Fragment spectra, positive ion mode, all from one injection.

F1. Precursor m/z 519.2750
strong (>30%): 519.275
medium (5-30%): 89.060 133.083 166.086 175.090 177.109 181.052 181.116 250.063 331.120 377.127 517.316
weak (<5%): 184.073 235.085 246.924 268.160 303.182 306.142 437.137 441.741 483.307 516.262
Composition C25H43O11+; not identified further. A better scan would help confirm this. Retention time: 3.8 min.

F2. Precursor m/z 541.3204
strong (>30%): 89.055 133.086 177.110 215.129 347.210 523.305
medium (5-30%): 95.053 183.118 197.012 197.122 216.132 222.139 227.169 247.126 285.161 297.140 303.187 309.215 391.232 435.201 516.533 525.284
Tentative composition C25H49O12+. A better scan would help confirm this. Much of the strong signal is not assigned to this ion. Retention time: 3.9 min.

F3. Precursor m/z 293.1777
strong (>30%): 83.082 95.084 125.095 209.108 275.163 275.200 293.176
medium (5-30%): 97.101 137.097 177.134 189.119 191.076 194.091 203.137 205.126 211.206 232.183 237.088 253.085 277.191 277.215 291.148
By mass alone: 137.097 C9H13O+, 97.101 C7H13+. Retention time: 3.9 min.

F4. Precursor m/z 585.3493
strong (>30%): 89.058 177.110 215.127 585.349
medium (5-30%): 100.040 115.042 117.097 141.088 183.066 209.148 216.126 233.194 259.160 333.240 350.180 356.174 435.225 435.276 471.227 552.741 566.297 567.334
Tentative composition C27H53O13+. A better scan would help confirm this. Much of the strong signal is not assigned to this ion. Retention time: 3.9 min.

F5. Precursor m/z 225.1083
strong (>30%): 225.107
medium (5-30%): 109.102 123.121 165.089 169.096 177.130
Tentative composition C10H18NaO4+. A better scan would help confirm this. Retention time: 3.9 min.

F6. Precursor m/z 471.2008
strong (>30%): 309.148 [C20H21O3+] 310.152
medium (5-30%): 99.049 119.090 133.085 [C6H13O3+] 162.066 163.041 177.107 189.088 235.074 [C16H11O2+] 237.157 250.125 277.124 [C19H17O2+] 311.148 [C16H23O6+] 468.293
weak (<5%): 81.035 157.069 163.064 229.079 264.125 327.227 385.172
Tentative composition C26H31O8+. A better scan would help confirm this. Retention time: 3.9 min.

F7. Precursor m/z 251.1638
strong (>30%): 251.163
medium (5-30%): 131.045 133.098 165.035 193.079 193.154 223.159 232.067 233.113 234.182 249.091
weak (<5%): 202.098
Composition C15H23O3+; not identified further. A better scan would help confirm this. Retention time: 4.0 min.

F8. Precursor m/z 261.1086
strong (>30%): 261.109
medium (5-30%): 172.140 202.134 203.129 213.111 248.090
Tentative composition C13H18NaO4+. A better scan would help confirm this. Retention time: 4.0 min.

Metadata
Source: Homo sapiens
Instrument: maXis
Preparation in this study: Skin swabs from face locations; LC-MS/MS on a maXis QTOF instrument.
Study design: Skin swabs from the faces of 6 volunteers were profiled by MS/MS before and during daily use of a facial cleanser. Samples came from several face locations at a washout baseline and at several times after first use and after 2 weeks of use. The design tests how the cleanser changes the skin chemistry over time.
Sample: time: day 1, 0 hours after first use; treatment: Colgate facial cleanser; material: facial skin swab
Dataset: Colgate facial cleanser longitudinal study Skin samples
